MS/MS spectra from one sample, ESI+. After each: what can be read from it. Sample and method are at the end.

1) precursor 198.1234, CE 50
60.0807: 25 = C3H10N+ protonated trimethylamine; 68.0494: 7 = C4H6N+; 95.0602: 100 = C5H7N2+; 154.1338: 23 = C8H16N3+ (CO2 lost); 198.1238: 6 = precursor
What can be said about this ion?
[M+H]+ of C9H15N3O2, probably Hercynine, C[N+](C)(C)C(Cc1cnc[nH]1)C(=O)[O-]. Likely class: Carboxylic acids and derivatives. RT 10.1 min.
Candidates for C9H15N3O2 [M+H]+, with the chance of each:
Hercynine, C[N+](C)(C)C(Cc1cnc[nH]1)C(=O)[O-]: 71%
other: 29%

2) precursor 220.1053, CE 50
117.0424: 20 = C5H6N2Na+; 133.0372: 63 = C5H6N2NaO+ (C4H9NO lost); 138.1022: 14 = C7H12N3+ (C2H3NaO2 lost); 146.0688: 100 = C6H9N3Na+ (C3H6O2 lost); 156.1888: 8; 161.0921: 30; 220.1056: 24 = precursor
Which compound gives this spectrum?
[M+Na]+ of C9H15N3O2; best candidate, uncertain: Hercynine, C[N+](C)(C)C(Cc1cnc[nH]1)C(=O)[O-]. Likely class: Carboxylic acids and derivatives. RT 10.1 min.
Candidates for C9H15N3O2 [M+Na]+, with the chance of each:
Hercynine, C[N+](C)(C)C(Cc1cnc[nH]1)C(=O)[O-]: 58%
other: 42%

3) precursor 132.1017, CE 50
44.0494: 14 = C2H6N+ (C4H8O2 lost); 69.0700: 9 = C5H9+ (CH5NO2 lost); 70.9396: 3; 84.0441: 3; 86.0963: 100 = C5H12N+ (CH2O2 lost); 90.0550: 3; 132.1017: 5 = precursor
Which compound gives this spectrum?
[M+H]+ of C6H13NO2; probably Leucine, CC(C)CC(N)C(=O)O or a near isomer. Likely class: Carboxylic acids and derivatives. RT 10.1 min.
Candidates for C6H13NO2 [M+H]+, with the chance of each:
Leucine, CC(C)CC(N)C(=O)O: 82%
other: 18%

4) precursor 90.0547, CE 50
44.0494: 100 = C2H6N+ (CH2O2 lost); 72.0809: 32; 90.0552: 13 = precursor
Identity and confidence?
[M+H]+ of C3H7NO2; best candidate, uncertain: Alanine, CC(N)C(=O)O. RT 10.1 min.
Candidates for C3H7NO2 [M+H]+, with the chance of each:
Alanine, CC(N)C(=O)O: 51%
Sarcosine, CNCC(=O)O: 13%
other: 36%

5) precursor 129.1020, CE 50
58.0652: 7 = C3H8N+ (C3H5NO lost); 72.0807: 6 = C4H10N+ (C2H3NO lost); 77.0372: 4; 83.0603: 11 = C4H7N2+ (C2H6O lost); 84.0446: 15 = C4H6NO+ (C2H7N lost); 84.0807: 14 = C5H10N+ (CH3NO lost); 112.0998: 54; 112.1121: 26;
129.1021: 100 = precursor
Identity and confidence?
Likely formula C6H12N2O ([M+H]+, ion C6H13N2O+). RT 10.1 min.

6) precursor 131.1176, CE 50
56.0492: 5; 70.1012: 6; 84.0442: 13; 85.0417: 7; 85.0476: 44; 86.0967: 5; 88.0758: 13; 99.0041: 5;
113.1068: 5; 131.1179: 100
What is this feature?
Best ion formula, uncertain: C6H15N2O+. Possibly formed in the source. RT 10.1 min.

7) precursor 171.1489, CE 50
46.0652: 100 = C2H8N+; 55.0544: 50 = C4H7+; 72.0444: 93 = C3H6NO+ (C6H13N lost); 72.0860: 26; 89.0710: 84 = C3H9N2O+ (C6H10 lost); 100.1123: 35 = C6H14N+ (C3H5NO lost); 171.1499: 71 = precursor
Annotation?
[M+H]+ of C9H18N2O, probably 3-Cyclohexyl-1,1-dimethylurea, CN(C)C(=O)NC1CCCCC1. RT 10.1 min.
Candidates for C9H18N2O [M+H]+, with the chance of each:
3-Cyclohexyl-1,1-dimethylurea, CN(C)C(=O)NC1CCCCC1: 90%
other: 10%

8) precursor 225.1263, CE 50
58.0652: 100 = C3H8N+; 70.9224: 26; 168.0693: 49 = C5H14NO3S+ (C3H7N lost); 195.2093: 21; 225.1275: 26 = precursor
What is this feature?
Likely formula C8H20N2O3S ([M+H]+, ion C8H21N2O3S+). RT 10.1 min.

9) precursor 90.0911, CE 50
44.0494: 100 = C2H6N+ (C2H6O lost); 45.9547: 6; 72.0810: 30 = C4H10N+ (H2O lost); 90.0911: 31 = precursor
Identity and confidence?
Likely formula C4H11NO ([M+H]+, ion C4H12NO+). Likely class: Organonitrogen compounds. The spectrum may be mixed. RT 10.1 min.
Candidates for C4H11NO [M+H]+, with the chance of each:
Dimethylethanolamine, CN(C)CCO: 43%
2-(ethylamino)ethanol, CCNCCO: 7%
other: 50%

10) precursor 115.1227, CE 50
55.0543: 30 = C4H7+ (C2H8N2 lost); 58.0653: 60 = C3H8N+ (C3H7N lost); 72.0810: 77 = C4H10N+ (C2H5N lost); 100.1119: 100
Identity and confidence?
Composition C6H15N2+; not identified further. RT 10.1 min.

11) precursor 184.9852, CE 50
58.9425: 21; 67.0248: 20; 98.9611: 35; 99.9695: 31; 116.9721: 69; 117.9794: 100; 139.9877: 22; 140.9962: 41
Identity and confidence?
Likely inorganic or metal-containing ion. RT 10.1 min.

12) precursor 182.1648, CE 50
67.0386: 25; 78.9273: 25; 111.0916: 35 = C6H11N2+ (C4H9N lost); 139.1233: 100 = C8H15N2+ (C2H5N lost)
Best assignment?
Likely formula C10H19N3 ([M+H]+, ion C10H20N3+). RT 10.1 min.

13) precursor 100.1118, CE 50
55.0543: 25 = C4H7+ (C2H7N lost); 72.0807: 11 = C4H10N+ (C2H4 lost); 83.0856: 10 = C6H11+ (NH3 lost); 100.1120: 100 = precursor
Identity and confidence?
Likely formula C6H13N ([M+H]+, ion C6H14N+). RT 10.1 min.
Candidates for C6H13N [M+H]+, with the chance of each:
Cyclohexylamine, NC1CCCCC1: 12%
2,2,3,3-tetramethylaziridine, CC1(C)NC1(C)C: 4%
other: 84%

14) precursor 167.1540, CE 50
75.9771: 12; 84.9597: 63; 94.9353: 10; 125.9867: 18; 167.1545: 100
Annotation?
Best ion formula, uncertain: C10H19N2+. The spectrum may be mixed. RT 10.1 min.

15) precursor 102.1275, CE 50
46.0651: 10 = C2H8N+ (C4H8 lost); 58.0652: 7 = C3H8N+ (C3H8 lost); 74.0963: 18 = C4H12N+ (C2H4 lost); 102.1276: 100 = precursor
What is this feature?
[M+H]+ of C6H15N, probably Triethylamine, CCN(CC)CC. Likely class: Organonitrogen compounds. RT 10.1 min.
Candidates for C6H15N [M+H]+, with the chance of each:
Triethylamine, CCN(CC)CC: 71%
other: 29%

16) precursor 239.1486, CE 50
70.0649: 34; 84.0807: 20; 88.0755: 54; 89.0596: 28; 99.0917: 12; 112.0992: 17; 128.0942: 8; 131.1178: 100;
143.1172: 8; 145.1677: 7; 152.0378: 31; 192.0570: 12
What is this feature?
By mass alone: 131.1178 C6H15N2O+, 99.0917 C5H11N2+, 89.0596 C4H9O2+, 88.0755 C4H10NO+, 84.0807 C5H10N+, 70.0649 C4H8N+. Possible markers: 89.0596 (polyethylene glycol unit), 84.0807 (lysine or pipecolate immonium), 70.0649 (proline immonium). The spectrum may be mixed. RT 10.1 min.

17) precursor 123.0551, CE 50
76.0941: 12; 80.0493: 22 = C5H6N+ (HNCO lost); 123.0553: 100 = precursor
What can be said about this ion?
Likely formula C6H6N2O ([M+H]+, ion C6H7N2O+). This scan alone may not settle the call. RT 10.2 min.
Candidates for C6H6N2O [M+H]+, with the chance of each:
Nicotinamide, NC(=O)c1cccnc1: 39%
Isonicotinamide, NC(=O)c1ccncc1: 9%
4H-pyrrolo[1,2-e][1,2,5]oxadiazine, C1=NOc2cccn2C1: 5%
other: 47%

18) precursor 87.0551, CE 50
44.0495: 100 = C2H6N+ (HNCO lost); 45.0448: 17; 70.0289: 48 = C3H4NO+ (NH3 lost); 87.0549: 30 = precursor
What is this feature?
[M+H]+ of C3H6N2O; best candidate, uncertain: 2-Imidazolidinone, O=C1NCCN1. RT 10.2 min.
Candidates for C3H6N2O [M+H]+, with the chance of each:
2-Imidazolidinone, O=C1NCCN1: 64%
4-methyl-1,3-diazetidin-2-one, CC1NC(=O)N1: 8%
other: 28%

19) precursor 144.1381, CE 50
69.0973: 15; 72.0805: 100 = C4H10N+ (C4H8O lost); 98.0603: 32
Identity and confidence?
Likely formula C8H17NO ([M+H]+, ion C8H18NO+). The spectrum may be mixed. RT 10.2 min.

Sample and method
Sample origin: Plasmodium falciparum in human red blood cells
MS platform: Thermo Orbitrap Exploris 240
This injection: dose: 41 µM; strain: PfD7-GFP; health: infected; material: red blood cells; time: 12 h; chromatography: HILIC; Atlantis Premier BEH Z-HILIC (100 x 2.1mm, 1.7um)
Title: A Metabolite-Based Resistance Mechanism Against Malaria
